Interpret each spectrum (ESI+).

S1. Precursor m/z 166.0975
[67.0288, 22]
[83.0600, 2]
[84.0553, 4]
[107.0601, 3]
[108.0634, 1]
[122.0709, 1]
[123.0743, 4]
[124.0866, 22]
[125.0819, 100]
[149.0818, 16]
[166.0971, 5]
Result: Best ion formula, uncertain: C8H12N3O+. The call may need more than this one scan. Some main peaks are unassigned, so the spectrum may be mixed. RT 14.0 min.

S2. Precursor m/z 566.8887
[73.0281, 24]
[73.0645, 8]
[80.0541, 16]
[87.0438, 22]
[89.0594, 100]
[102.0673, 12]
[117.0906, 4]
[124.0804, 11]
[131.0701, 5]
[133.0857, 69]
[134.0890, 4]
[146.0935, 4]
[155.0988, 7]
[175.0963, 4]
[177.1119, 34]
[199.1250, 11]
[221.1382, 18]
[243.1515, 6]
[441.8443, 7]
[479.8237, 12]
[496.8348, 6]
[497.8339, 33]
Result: Likely inorganic or metal-containing ion. A better scan would help confirm this. RT 14.0 min.

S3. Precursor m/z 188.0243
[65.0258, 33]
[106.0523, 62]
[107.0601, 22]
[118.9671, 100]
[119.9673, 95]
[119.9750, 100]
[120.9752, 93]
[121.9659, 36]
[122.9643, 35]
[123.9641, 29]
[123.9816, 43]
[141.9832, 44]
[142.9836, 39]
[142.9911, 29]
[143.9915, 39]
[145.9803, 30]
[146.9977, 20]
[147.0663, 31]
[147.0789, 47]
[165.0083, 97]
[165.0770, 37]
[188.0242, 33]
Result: Likely inorganic or metal-containing ion. RT 14.0 min.

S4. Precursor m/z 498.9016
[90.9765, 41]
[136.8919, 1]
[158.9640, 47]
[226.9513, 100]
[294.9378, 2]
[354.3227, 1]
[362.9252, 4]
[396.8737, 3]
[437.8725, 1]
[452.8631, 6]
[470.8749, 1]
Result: Reads as salt cluster ion (C7H3O10F6Na6+). RT 13.9 min.

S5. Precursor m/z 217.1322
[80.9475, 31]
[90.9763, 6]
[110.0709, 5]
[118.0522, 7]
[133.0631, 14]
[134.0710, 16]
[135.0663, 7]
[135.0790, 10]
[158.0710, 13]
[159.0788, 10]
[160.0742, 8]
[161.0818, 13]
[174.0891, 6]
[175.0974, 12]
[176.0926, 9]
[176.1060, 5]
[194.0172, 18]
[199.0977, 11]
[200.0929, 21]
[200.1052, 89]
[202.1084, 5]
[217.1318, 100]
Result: Precursor loses NH3 to 200.1052. Fragments with one fitting formula: 161.0818 C8H9N4+, 158.0710 C9H8N3+. No confident formula. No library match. RT 13.9 min.

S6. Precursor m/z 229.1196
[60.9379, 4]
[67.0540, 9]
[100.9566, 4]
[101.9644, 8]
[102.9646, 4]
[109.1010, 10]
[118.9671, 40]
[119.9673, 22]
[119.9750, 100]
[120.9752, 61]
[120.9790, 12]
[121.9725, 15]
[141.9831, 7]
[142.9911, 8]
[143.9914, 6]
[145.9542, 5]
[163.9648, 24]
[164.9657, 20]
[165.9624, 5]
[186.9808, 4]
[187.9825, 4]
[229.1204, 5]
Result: Fragments with one fitting formula: 109.1010 C8H13+, 67.0540 C5H7+. No confident formula. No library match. RT 14.0 min.

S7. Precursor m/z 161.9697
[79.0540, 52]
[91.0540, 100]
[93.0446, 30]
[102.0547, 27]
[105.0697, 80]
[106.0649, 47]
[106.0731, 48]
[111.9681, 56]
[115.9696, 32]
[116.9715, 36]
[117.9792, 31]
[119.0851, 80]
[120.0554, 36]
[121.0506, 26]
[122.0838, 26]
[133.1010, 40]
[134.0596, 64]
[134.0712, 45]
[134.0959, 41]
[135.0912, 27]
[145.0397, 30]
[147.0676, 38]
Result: Precursor loses CO2 to 117.9792. No confident formula. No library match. RT 14.0 min.

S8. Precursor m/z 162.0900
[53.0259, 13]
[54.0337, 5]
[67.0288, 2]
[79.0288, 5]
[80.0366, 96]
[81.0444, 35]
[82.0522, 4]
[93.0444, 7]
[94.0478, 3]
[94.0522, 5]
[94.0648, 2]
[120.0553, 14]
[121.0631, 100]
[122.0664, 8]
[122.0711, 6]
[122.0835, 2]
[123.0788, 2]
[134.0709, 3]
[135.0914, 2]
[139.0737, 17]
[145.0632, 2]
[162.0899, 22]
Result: Fragments with one fitting formula: 122.0711 C6H8N3+, 120.0553 C6H6N3+, 93.0444 C5H5N2+. No confident formula. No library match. RT 13.9 min.

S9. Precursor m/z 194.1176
[58.0649, 23] = C3H8N+
[59.0602, 2]
[59.0727, 2]
[70.0648, 2]
[83.0600, 3]
[85.0758, 2]
[95.0599, 3]
[97.0757, 2]
[107.0488, 15] = C7H7O+ (C4H9NO lost)
[110.0710, 4]
[111.0914, 3]
[112.0866, 5]
[124.0866, 2]
[135.0438, 100] = C8H7O2+ (C3H9N lost)
[136.0866, 9]
[151.0976, 3]
[152.0700, 2]
[153.1132, 3]
[176.0702, 2]
[176.1068, 2]
[177.1133, 7]
[194.1173, 84] = precursor
Result: C11H16NO2+; most likely C11H15NO2 as [M+H]+. No structure assigned. A better scan would help confirm this. RT 13.9 min.

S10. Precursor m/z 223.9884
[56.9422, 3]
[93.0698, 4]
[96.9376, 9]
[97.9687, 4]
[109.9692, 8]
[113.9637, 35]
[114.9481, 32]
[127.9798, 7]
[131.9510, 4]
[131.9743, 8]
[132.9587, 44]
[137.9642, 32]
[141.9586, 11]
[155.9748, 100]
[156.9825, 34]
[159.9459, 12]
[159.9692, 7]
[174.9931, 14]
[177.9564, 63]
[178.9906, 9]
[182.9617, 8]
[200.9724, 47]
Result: Likely inorganic or metal-containing ion. RT 14.0 min.

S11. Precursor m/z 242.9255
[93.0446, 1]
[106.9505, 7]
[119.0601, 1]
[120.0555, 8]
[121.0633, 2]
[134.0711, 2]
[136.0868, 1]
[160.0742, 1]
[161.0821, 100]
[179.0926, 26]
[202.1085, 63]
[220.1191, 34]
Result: No confident formula. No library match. RT 14.0 min.

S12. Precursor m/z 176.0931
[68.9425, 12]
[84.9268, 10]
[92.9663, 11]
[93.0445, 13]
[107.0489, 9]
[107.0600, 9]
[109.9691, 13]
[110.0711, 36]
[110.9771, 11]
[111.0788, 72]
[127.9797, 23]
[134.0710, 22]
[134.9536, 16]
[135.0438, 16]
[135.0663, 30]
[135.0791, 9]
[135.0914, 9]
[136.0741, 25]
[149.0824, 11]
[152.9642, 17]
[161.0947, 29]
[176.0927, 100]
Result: Best ion formula, uncertain: C8H10N5+. RT 14.0 min.

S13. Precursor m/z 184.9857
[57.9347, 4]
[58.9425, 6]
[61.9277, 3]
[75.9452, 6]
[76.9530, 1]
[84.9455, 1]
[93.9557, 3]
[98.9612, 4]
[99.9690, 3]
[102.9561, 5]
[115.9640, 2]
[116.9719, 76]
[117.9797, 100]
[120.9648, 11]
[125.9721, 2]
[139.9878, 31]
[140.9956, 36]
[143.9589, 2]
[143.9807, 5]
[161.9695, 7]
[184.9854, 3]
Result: Likely inorganic or metal-containing ion. RT 14.0 min.

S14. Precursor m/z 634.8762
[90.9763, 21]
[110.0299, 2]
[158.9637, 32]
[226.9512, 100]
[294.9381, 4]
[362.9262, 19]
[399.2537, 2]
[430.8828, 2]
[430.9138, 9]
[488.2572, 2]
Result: Likely inorganic or metal-containing ion. RT 13.9 min.

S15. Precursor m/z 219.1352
[56.9647, 25]
[98.0710, 17] = C4H8N3+
[109.0757, 15] = C6H9N2+
[110.0710, 64] = C5H8N3+
[111.0915, 15] = C6H11N2+
[112.0866, 20] = C5H10N3+
[113.9634, 26]
[114.9712, 15]
[131.0850, 14]
[136.0867, 41] = C7H10N3+ (C3H5N3 lost)
[137.0820, 22] = C6H9N4+ (C4H6N2 lost)
[153.9367, 16]
[154.9358, 19]
[155.9333, 13]
[159.0802, 13]
[160.0867, 15] = C9H10N3+ (CH5N3 lost)
[161.0817, 15] = C8H9N4+ (C2H6N2 lost)
[174.0658, 15]
[177.1131, 28]
[178.1085, 22] = C8H12N5+ (C2H3N lost)
[202.1085, 19] = C10H12N5+ (NH3 lost)
[219.1353, 100] = precursor
Result: The ion is C10H15N6+. A better scan would help confirm this. RT 14.0 min.

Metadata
Instrument: Orbitrap Fusion Lumos
Run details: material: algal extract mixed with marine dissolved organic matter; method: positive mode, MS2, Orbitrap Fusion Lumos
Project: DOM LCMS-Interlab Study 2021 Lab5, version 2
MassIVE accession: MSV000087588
